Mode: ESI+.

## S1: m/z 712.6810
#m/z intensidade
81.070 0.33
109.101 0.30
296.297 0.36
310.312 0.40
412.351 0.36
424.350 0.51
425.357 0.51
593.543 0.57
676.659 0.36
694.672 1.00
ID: Tentative composition C44H90NO5+. The spectrum may be mixed. RT = 19.3 min CE 30.

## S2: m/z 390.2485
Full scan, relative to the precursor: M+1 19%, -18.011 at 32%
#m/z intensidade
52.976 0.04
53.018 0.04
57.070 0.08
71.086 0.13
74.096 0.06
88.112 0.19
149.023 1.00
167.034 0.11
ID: Small ions: 88.112 C5H14N+, 74.096 C4H12N+, 71.086 C5H11+, 57.070 C4H9+. No formula scored well. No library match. RT = 19.3 min CE 30.

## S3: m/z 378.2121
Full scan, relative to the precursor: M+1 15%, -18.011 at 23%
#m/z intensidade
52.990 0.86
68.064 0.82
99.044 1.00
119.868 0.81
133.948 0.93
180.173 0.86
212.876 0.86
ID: Tentative composition C17H32NO8+. A better scan would help confirm this. Much of the strong signal is not assigned to this ion. RT = 19.2 min CE 30.

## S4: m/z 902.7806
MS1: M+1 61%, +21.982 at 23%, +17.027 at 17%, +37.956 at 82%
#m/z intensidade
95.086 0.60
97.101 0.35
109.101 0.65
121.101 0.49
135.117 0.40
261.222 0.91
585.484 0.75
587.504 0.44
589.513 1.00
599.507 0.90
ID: The ion is C56H104NO7+. RT = 19.3 min CE 30.

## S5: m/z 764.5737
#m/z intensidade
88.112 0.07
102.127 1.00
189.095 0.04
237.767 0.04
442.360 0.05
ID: Small ions: 102.127 C6H16N+, 88.112 C5H14N+. No formula scored well. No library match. The spectrum may be mixed. RT = 19.3 min CE 30.

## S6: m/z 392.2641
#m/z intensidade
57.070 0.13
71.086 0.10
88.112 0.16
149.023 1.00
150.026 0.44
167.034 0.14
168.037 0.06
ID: Tentative composition C19H38NO7+. This ion alone may not settle the call. The spectrum may be mixed. RT = 19.3 min CE 30.
Assigned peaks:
- 57.070: C4H9+
- 71.086: C5H11+
- 88.112: C5H14N+
- 149.023: C8H5O3+
- 167.034: C8H7O4+

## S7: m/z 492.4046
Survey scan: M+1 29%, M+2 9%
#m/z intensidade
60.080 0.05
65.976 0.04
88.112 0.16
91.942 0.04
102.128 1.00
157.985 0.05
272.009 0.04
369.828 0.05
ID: Tentative composition C30H54NO4+. A better scan would help confirm this. RT = 19.2 min CE 30.
Assigned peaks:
- 60.080: C3H10N+
- 88.112: C5H14N+
- 102.128: C6H16N+

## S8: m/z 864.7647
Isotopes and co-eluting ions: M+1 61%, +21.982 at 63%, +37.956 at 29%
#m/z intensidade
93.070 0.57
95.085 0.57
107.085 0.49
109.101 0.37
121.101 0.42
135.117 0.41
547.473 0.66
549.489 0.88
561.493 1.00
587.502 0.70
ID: Tentative composition C53H102NO7+. RT = 19.2 min CE 30.

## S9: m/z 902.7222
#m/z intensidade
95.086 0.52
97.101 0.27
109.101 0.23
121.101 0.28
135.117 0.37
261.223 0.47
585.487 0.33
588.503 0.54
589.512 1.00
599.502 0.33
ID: Tentative composition C58H96NO6+. A better scan would help confirm this. The spectrum may be mixed. RT = 19.3 min CE 30.
Assigned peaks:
- 95.086: C7H11+
- 97.101: C7H13+
- 109.101: C8H13+
- 121.101: C9H13+
- 135.117: C10H15+
- 585.487: C38H65O4+
- 599.502: C39H67O4+

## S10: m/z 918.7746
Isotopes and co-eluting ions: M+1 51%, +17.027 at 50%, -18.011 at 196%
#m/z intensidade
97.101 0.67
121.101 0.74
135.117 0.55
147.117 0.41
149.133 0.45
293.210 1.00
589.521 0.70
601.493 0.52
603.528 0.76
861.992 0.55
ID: Tentative composition C56H104NO8+. This ion alone may not settle the call. RT = 19.3 min CE 30.
Assigned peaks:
- 97.101: C7H13+
- 121.101: C9H13+
- 135.117: C10H15+
- 147.117: C11H15+
- 149.133: C11H17+
- 293.210: C18H29O3+

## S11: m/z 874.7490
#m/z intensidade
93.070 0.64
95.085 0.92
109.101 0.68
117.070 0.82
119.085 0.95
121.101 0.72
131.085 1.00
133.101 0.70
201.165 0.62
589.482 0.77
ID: Small ions: 133.101 C10H13+, 131.085 C10H11+, 121.101 C9H13+, 119.085 C9H11+, 117.070 C9H9+, 109.101 C8H13+, 95.085 C7H11+, 93.070 C7H9+. No formula scored well. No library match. The spectrum may be mixed. RT = 19.2 min CE 30.

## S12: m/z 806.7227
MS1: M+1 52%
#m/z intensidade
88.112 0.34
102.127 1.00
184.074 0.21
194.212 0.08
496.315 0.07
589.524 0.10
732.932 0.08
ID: Tentative composition C50H96NO6+. RT = 19.2 min CE 30.

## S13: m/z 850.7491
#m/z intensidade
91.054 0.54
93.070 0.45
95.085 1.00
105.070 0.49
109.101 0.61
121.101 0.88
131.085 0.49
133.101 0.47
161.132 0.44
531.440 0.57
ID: Small ions: 161.132 C12H17+, 131.085 C10H11+, 121.101 C9H13+, 109.101 C8H13+, 105.070 C8H9+, 95.085 C7H11+, 93.070 C7H9+, 91.054 C7H7+. No formula scored well. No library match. The spectrum may be mixed. RT = 19.3 min CE 30.

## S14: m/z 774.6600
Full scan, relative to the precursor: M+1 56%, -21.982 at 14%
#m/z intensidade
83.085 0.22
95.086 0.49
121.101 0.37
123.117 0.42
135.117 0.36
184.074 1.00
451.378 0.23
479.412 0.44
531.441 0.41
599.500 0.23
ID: Small ions: 123.117 C9H15+, 121.101 C9H13+, 95.086 C7H11+, 83.085 C6H11+. No formula scored well. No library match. RT = 19.3 min CE 30.

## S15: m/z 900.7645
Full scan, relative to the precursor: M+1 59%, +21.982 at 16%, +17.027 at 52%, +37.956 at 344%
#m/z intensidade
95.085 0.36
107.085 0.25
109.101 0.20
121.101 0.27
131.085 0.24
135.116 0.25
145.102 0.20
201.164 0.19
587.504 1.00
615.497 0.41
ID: The ion is C56H102NO7+. RT = 19.3 min CE 30.
Assigned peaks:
- 95.085: C7H11+
- 107.085: C8H11+
- 109.101: C8H13+
- 121.101: C9H13+
- 131.085: C10H11+
- 135.116: C10H15+
- 145.102: C11H13+
- 615.497: C39H67O5+

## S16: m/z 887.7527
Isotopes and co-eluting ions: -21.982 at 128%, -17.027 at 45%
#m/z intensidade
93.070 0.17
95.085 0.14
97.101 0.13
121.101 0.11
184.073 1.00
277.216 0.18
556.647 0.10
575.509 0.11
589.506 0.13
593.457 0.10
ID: Small ions: 121.101 C9H13+, 97.101 C7H13+, 95.085 C7H11+, 93.070 C7H9+. No formula scored well. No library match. RT = 19.3 min CE 30.

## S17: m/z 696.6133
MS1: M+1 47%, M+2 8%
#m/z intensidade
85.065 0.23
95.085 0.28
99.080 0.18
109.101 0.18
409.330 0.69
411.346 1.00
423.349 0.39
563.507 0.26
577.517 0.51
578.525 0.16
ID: Tentative composition C42H82NO6+. RT = 19.3 min CE 30.
Assigned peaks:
- 85.065: C5H9O+
- 95.085: C7H11+
- 99.080: C6H11O+
- 109.101: C8H13+
- 409.330: C25H45O4+
- 411.346: C25H47O4+
- 577.517: C37H69O4+

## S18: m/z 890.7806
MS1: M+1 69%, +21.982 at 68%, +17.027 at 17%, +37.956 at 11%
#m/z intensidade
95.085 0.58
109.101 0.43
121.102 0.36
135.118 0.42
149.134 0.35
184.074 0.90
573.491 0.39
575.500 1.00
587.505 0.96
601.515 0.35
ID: Small ions: 109.101 C8H13+, 95.085 C7H11+. No formula scored well. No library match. RT = 19.2 min CE 30.

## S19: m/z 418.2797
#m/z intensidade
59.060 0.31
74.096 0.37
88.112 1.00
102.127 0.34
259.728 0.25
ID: Tentative composition C21H40NO7+. A better scan would help confirm this. The spectrum may be mixed. RT = 19.3 min CE 30.
Assigned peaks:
- 74.096: C4H12N+
- 88.112: C5H14N+
- 102.127: C6H16N+

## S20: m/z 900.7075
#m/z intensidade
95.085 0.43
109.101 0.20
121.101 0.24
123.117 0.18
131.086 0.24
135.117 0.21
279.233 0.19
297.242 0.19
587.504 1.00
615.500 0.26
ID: Tentative composition C58H94NO6+. The spectrum may be mixed. RT = 19.3 min CE 30.
Assigned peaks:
- 95.085: C7H11+
- 109.101: C8H13+
- 121.101: C9H13+
- 123.117: C9H15+
- 131.086: C10H11+
- 135.117: C10H15+
- 297.242: C18H33O3+
- 587.504: C41H65NO+•
- 615.500: C42H65NO2+•

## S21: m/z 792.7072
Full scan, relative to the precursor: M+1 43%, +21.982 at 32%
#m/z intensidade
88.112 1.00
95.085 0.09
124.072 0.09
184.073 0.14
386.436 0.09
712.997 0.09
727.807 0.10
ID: Tentative composition C49H94NO6+. RT = 19.3 min CE 30.
Assigned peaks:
- 95.085: C7H11+
- 184.073: C9H12O4+•

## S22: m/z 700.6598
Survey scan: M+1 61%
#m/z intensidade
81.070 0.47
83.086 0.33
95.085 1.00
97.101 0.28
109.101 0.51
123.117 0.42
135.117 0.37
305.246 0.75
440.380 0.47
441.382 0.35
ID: Ranked ion formulas (unconfirmed): C46H86NO3+ 0.81. The first would be C46H82O3 as [M+NH4]+. If C46H86NO3+: assigned ions: 305.246 C20H33O2+, 135.117 C10H15+, 123.117 C9H15+, 109.101 C8H13+, 97.101 C7H13+, 95.085 C7H11+, 83.086 C6H11+, 81.070 C6H9+. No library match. RT = 19.3 min CE 30.

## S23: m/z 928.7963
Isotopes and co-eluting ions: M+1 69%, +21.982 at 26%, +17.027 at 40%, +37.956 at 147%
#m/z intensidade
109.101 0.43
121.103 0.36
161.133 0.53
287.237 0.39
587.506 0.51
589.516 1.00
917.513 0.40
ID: Tentative composition C58H106NO7+. RT = 19.3 min CE 30.
Assigned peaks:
- 109.101: C8H13+
- 161.133: C12H17+
- 287.237: C20H31O+
- 589.516: C38H69O4+

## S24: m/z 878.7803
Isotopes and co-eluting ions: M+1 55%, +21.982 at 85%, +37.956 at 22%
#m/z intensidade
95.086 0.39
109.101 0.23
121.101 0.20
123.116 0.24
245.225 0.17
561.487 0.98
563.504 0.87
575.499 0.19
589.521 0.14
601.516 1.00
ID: Tentative composition C54H104NO7+. RT = 19.3 min CE 30.

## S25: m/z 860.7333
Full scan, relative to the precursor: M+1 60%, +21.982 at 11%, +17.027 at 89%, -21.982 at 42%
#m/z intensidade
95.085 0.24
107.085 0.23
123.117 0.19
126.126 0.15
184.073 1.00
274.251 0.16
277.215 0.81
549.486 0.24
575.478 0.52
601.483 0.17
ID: Small ions: 123.117 C9H15+, 107.085 C8H11+, 95.085 C7H11+. No formula scored well. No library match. RT = 19.2 min CE 30.

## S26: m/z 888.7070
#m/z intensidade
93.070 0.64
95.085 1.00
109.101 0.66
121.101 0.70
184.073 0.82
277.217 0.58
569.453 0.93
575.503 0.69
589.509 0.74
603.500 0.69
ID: Small ions: 121.101 C9H13+, 109.101 C8H13+, 95.085 C7H11+, 93.070 C7H9+. No formula scored well. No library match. The spectrum may be mixed. RT = 19.3 min CE 30.

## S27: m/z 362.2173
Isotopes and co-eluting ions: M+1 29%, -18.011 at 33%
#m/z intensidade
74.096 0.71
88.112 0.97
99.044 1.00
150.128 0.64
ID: Tentative composition C17H32NO7+. RT = 19.3 min CE 30.
Candidates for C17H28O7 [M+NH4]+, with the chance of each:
- [6-oxo-6-(2-prop-2-enoyloxyethoxy)hexyl] 6-hydroxyhexanoate, C=CC(=O)OCCOC(=O)CCCCCOC(=O)CCCCCO, p=0.30
- something else, p=0.70
Assigned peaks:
- 74.096: C4H12N+
- 88.112: C5H14N+
- 99.044: C5H7O2+
- 150.128: C10H16N+

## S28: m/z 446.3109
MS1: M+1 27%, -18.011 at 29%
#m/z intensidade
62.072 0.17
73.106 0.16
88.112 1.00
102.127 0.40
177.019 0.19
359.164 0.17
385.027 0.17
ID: Small ions: 102.127 C6H16N+, 88.112 C5H14N+. Ranked ion formulas (unconfirmed): C23H44NO7+ 0.34. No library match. RT = 19.3 min CE 30.

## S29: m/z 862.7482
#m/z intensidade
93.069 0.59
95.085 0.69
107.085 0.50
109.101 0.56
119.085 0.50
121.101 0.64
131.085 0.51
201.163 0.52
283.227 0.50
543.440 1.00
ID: The ion is C53H100NO7+. A better scan would help confirm this. The spectrum may be mixed. RT = 19.2 min CE 30.
Assigned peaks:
- 93.069: C7H9+
- 95.085: C7H11+
- 107.085: C8H11+
- 109.101: C8H13+
- 119.085: C9H11+
- 121.101: C9H13+
- 131.085: C10H11+
- 201.163: C15H21+
- 283.227: C17H31O3+

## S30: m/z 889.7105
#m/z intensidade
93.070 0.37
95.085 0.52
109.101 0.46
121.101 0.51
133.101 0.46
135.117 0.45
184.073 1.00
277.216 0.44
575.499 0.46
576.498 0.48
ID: Small ions: 135.117 C10H15+, 133.101 C10H13+, 95.085 C7H11+, 93.070 C7H9+. No formula scored well. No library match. The spectrum may be mixed. RT = 19.3 min CE 30.

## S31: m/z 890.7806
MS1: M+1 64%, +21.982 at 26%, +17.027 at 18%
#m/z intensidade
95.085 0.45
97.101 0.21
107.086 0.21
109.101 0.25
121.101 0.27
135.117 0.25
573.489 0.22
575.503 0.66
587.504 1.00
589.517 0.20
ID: Tentative composition C55H104NO7+. RT = 19.3 min CE 30.
Assigned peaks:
- 95.085: C7H11+
- 97.101: C7H13+
- 107.086: C8H11+
- 109.101: C8H13+
- 121.101: C9H13+
- 135.117: C10H15+
- 575.503: C37H67O4+
- 587.504: C38H67O4+
- 589.517: C38H69O4+

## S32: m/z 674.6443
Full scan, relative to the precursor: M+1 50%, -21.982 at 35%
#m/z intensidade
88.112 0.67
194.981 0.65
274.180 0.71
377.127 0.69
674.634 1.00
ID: The ion is C44H84NO3+. A better scan would help confirm this. RT = 19.3 min CE 30.

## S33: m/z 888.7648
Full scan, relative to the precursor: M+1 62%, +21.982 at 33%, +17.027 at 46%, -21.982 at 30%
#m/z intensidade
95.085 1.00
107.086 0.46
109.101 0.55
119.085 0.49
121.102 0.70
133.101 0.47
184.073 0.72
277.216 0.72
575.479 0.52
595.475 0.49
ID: Small ions: 133.101 C10H13+, 119.085 C9H11+, 109.101 C8H13+, 107.086 C8H11+, 95.085 C7H11+. No formula scored well. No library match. RT = 19.2 min CE 30.

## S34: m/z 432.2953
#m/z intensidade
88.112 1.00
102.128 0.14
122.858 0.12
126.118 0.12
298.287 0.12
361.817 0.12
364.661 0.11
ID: Tentative composition C22H42NO7+. A better scan would help confirm this. The spectrum may be mixed. RT = 19.3 min CE 30.
Assigned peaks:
- 88.112: C5H14N+
- 102.128: C6H16N+

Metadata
Species: Caenorhabditis elegans
Acquired on: Thermo Orbitrap ID-X Tribrid
This injection: method: positive mode lipidomics, C18; medium: NGM plates with OP50, 51 mM NaCl; genotype: wild type; material: whole worms (day 1 adults); time: day 1 adult; sample source: C.Elegans tissue
Dataset: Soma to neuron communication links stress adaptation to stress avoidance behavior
